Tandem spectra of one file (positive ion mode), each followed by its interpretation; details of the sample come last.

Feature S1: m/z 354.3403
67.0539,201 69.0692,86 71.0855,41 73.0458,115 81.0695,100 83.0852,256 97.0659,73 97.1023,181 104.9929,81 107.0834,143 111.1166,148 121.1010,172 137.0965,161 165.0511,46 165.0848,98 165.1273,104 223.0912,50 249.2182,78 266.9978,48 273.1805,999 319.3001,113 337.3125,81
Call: The ion is C22H44NO2+. RT = 243 s

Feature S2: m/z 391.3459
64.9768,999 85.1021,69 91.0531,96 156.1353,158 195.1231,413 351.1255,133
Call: The ion is C22H47O5+. This scan alone may not settle the call. RT = 245 s

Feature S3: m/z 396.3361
64.9775,63 79.0537,140(C6H7+) 85.1007,181(C6H13+) 89.0585,557(C4H9O2+) 108.0790,70 133.0845,259 133.1342,99 177.1104,296 221.1366,49 239.1472,999(C10H23O6+) 294.9529,24 310.9321,50 337.1591,84 364.1876,39 379.3049,181(C20H43O6+ (NH3 lost)) 380.3121,63
Call: Likely formula C20H42O6 ([M+NH4]+, ion C20H46NO6+). Likely class: Organooxygen compounds. This scan alone may not settle the call. (p = 0.90). RT = 245 s.
Ranked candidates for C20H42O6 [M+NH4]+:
- 0.12 2-[2-[2-[2-(2-decoxyethoxy)ethoxy]ethoxy]ethoxy]ethanol, CCCCCCCCCCOCCOCCOCCOCCOCCO
- 0.12 CCCCCCCCC(C)OCCOCCOCCOCCOCCO
- 0.04 CCCCCCC(C)CCOCCOCCOCCOCCOCCO
- 0.03 CCCCCCCC(CC)OCCOCCOCCOCCOCCO
- 0.69 other

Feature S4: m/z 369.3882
81.0710,90 305.2429,97 324.3260,999(C21H42NO+ (C2H7N lost))
Call: Likely formula C23H48N2O ([M+H]+, ion C23H49N2O+). (p = 0.77). RT = 246 s.
Ranked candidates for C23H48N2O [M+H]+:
- 0.30 Stearamidopropyl dimethylamine, CCCCCCCCCCCCCCCCCC(=O)NCCCN(C)C
- 0.28 N-[3-(dimethylamino)propyl]-16-methylheptadecanamide, CC(C)CCCCCCCCCCCCCCC(=O)NCCCN(C)C
- 0.08 N-[1-(dimethylamino)propan-2-yl]octadecanamide, CCCCCCCCCCCCCCCCCC(=O)NC(C)CN(C)C
- 0.34 other

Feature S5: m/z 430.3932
170.1524,156 191.1017,72 193.0891,34 205.1931,28 233.2261,30 307.1835,53 311.2921,999(C20H39O2+) 312.2972,413 372.1630,40 373.2128,79 430.3868,954(C25H52NO4+ (precursor))
Call: Tentative composition C25H52NO4+. This scan alone may not settle the call. (p = 0.85). RT = 249 s

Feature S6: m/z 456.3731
71.0858,898(C5H11+) 85.1014,999(C6H13+) 87.0433,274(C4H7O2+) 88.0466,154 89.0584,171 91.0544,585(C7H7+) 103.0748,96(C5H11O2+) 105.0677,185 115.0733,83 123.0400,136 131.0685,246 131.0837,217 133.0851,148 135.0808,133(C9H11O+) 189.1114,116(C9H17O4+) 199.2056,138(C13H27O+) 241.1433,267(C13H21O4+) 242.1423,91 261.2400,232 374.2148,392 383.0240,245 456.3668,201(C26H50NO5+ (precursor))
Call: Tentative composition C26H50NO5+. This scan alone may not settle the call. (p = 0.70). RT = 250 s

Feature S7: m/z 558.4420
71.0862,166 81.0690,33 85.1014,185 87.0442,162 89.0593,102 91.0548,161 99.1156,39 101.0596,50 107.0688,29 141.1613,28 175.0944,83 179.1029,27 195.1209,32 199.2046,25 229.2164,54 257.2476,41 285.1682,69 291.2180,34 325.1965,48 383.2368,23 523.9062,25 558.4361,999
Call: Small ions: 91.0548 C7H7+, 89.0593 C4H9O2+, 87.0442 C4H7O2+, 85.1014 C6H13+, 81.0690 C6H9+, 71.0862 C5H11+. Commonly read as 91.0548 (benzyl or tropylium), 89.0593 (polyethylene glycol unit), though other structures fit. RT = 251 s

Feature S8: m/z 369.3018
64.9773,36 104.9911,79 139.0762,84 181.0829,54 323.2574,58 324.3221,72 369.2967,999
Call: Tentative composition C20H42NaO4+. This ion alone may not settle the call. RT = 255 s

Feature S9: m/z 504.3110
95.0863,19(C7H11+) 145.9950,29 229.1416,42(C10H22NaO4+) 299.0128,18 400.9867,37 443.2504,128(C21H41NaO6P+ (C2H7NO lost)) 444.2521,26 461.2077,9 461.2635,355(C21H43NaO7P+ (C2H5N lost)) 462.2667,92 469.3530,24 504.3041,999(C23H48NNaO7P+ (precursor))
Call: Tentatively the lipid LPE 18:0 (C23H48NO7P, [M+Na]+). This scan alone may not settle the call. (p = 0.57). RT = 256 s

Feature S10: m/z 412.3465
71.0858,999(C5H11+) 73.0654,51(C4H9O+) 75.0451,214 83.0852,422(C6H11+) 85.1004,376(C6H13+) 86.1071,28 91.0544,967(C7H7+) 97.1005,71(C7H13+) 103.0743,66(C5H11O2+) 131.0843,106 145.0843,95 149.0556,156 153.0491,52 153.1126,50 175.1062,57 199.2060,419(C13H27O+) 395.3144,151(C24H43O4+ (NH3 lost))
Call: Tentative composition C24H46NO4+. (p = 0.74). RT = 263 s

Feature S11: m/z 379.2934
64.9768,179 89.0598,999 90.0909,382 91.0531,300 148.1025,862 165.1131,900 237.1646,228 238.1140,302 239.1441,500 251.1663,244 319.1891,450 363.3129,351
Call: Small ions: 90.0909 C4H12NO+, 89.0598 C4H9O2+. Commonly read as 89.0598 (polyethylene glycol unit), though other structures fit. RT = 264 s

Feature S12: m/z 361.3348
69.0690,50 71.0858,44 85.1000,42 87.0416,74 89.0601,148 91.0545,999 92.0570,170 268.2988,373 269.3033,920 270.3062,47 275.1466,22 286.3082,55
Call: Tentative composition C21H45O4+. This scan alone may not settle the call. RT = 266 s

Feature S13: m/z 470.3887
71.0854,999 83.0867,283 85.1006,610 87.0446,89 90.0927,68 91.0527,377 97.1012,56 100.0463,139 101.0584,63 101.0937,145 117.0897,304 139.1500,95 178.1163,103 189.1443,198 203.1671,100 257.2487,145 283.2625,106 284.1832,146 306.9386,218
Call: Small ions: 97.1012 C7H13+, 87.0446 C4H7O2+, 85.1006 C6H13+, 71.0854 C5H11+. RT = 271 s

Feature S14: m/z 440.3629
71.0843,124 85.1021,91(C6H13+) 89.0272,115 89.0591,775(C4H9O2+) 100.1101,46 131.0695,50(C6H11O3+) 133.0849,999(C6H13O3+) 139.0385,84(C7H7O3+) 139.1458,52 177.1075,81 195.1209,62 202.0511,101 239.1503,59 241.1571,66 283.1726,510 297.0448,31 335.2747,47 350.3011,99 358.1555,97 382.7318,88 423.3292,310(C22H47O7+ (NH3 lost)) 424.3324,248
Call: Tentative composition C22H50NO7+. This scan alone may not settle the call. (p = 0.70). RT = 276 s.
Ranked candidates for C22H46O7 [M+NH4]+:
- 0.27 CCCCCCCCCCOCCOCCOCCOCCOCCOCCO
- 0.04 CCCCCCC(CCC)OCCOCCOCCOCCOCCOCCO
- 0.69 other

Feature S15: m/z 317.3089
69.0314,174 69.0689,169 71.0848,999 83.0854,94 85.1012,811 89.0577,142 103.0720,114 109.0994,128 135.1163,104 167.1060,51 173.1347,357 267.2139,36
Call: Small ions: 85.1012 C6H13+, 83.0854 C6H11+, 71.0848 C5H11+, 69.0689 C5H9+. RT = 276 s

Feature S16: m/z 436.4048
67.0588,44 69.0684,161 71.0845,999(C5H11+) 85.1006,506(C6H13+) 89.0593,423 97.0995,148 107.0686,205 131.1061,88(C7H15O2+) 159.1130,81 161.1107,97 208.1448,69 209.1187,126 274.0927,74 288.0958,37
Call: Tentative composition C24H54NO5+. This scan alone may not settle the call. (p = 0.72). RT = 277 s.
Ranked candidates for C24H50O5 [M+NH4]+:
- 0.29 2-[2-[2-(2-hexadecoxyethoxy)ethoxy]ethoxy]ethanol, CCCCCCCCCCCCCCCCOCCOCCOCCOCCO
- 0.71 other

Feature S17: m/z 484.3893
72.0916,91 73.0640,98(C4H9O+) 89.0589,424(C4H9O2+) 107.0654,112 131.0686,310 133.0847,961(C6H13O3+) 134.0893,48 221.1341,83 227.0827,999 228.0844,39 239.1442,88 240.1923,78 273.2368,91 285.1733,131 299.0848,113 327.2028,984(C14H31O8+) 328.2066,139 467.3578,872(C24H51O8+ (NH3 lost)) 484.3846,225(C24H54NO8+ (precursor))
Call: The ion is C24H54NO8+. Likely class: Organooxygen compounds. (p = 1.00). RT = 278 s

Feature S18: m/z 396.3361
71.0905,66 89.0588,918(C4H9O2+) 133.0869,257 151.0957,430(C6H15O4+) 177.1109,37 196.1238,220 221.1339,51 223.0923,136 239.1495,999(C10H23O6+) 240.1505,45 279.2329,95(C18H31O2+) 295.1895,30 337.2036,42 368.2253,59 379.3048,338(C20H43O6+ (NH3 lost))
Call: [M+NH4]+ of C20H42O6; a weak lead is 2-[2-[2-[2-(2-decoxyethoxy)ethoxy]ethoxy]ethoxy]ethanol, CCCCCCCCCCOCCOCCOCCOCCOCCO or something close to it. Likely class: Organooxygen compounds. (p = 0.52). RT = 284 s.
Ranked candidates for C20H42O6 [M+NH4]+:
- 0.33 2-[2-[2-[2-(2-decoxyethoxy)ethoxy]ethoxy]ethoxy]ethanol, CCCCCCCCCCOCCOCCOCCOCCOCCO
- 0.06 CCCCC(C)CCCCOCCOCCOCCOCCOCCO
- 0.04 CCCCCC(CCC)COCCOCCOCCOCCOCCO
- 0.57 other

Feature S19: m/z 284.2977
60.0448,364(C2H6NO+) 67.0551,171(C5H7+) 69.0717,162 81.0695,257(C6H9+) 88.0743,155 102.0920,588(C5H12NO+) 107.0836,358 116.1065,175(C6H14NO+) 130.1206,306 173.1716,54 186.1878,263 284.2949,999(C18H38NO+ (precursor))
Call: Likely formula C18H37NO ([M+H]+, ion C18H38NO+). (p = 0.85). RT = 284 s.
Ranked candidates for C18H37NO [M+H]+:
- 0.12 N-heptylundecanamide, CCCCCCCCCCC(=O)NCCCCCCC
- 0.08 N-tridecylpentanamide, CCCCCCCCCCCCCNC(=O)CCCC
- 0.08 Dodecanamide, N-hexyl-, CCCCCCCCCCCC(=O)NCCCCCC
- 0.04 N-hexadecylacetamide, CCCCCCCCCCCCCCCCNC(C)=O
- 0.68 other

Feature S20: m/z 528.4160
71.0863,462(C5H11+) 73.0645,518(C4H9O+) 83.0857,135(C6H11+) 85.1004,153(C6H13+) 89.0591,914(C4H9O2+) 117.0901,69(C6H13O2+) 127.0722,534 133.0874,113 135.0800,150(C9H11O+) 155.1074,124(C9H15O2+) 177.1123,999(C8H17O4+) 223.1525,170(C10H23O5+) 251.1667,144 339.2882,241 436.1980,180 511.3748,71
Call: [M+NH4]+ of C26H54O9; a weak lead is CCCCCCCCCCOCCOCCOCCOCCOCCOCCOCCOCCO or something close to it. (p = 0.59). RT = 285 s.
Ranked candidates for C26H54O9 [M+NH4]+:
- 0.59 CCCCCCCCCCOCCOCCOCCOCCOCCOCCOCCOCCO
- 0.41 other

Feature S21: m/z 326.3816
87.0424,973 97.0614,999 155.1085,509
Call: Tentative composition C22H48N+. RT = 286 s

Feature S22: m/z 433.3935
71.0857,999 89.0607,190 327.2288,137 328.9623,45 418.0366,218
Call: Small ions: 89.0607 C4H9O2+, 71.0857 C5H11+. Commonly read as 89.0607 (polyethylene glycol unit), though other structures fit. Formula candidates: C25H53O5+ 0.14. RT = 291 s

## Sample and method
MS platform: 6560 Q-TOF LC/MS
Study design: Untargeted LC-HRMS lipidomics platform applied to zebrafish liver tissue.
Sample: run type: pooled QC
Dataset: Lipidomics of zebrafish liver tissues
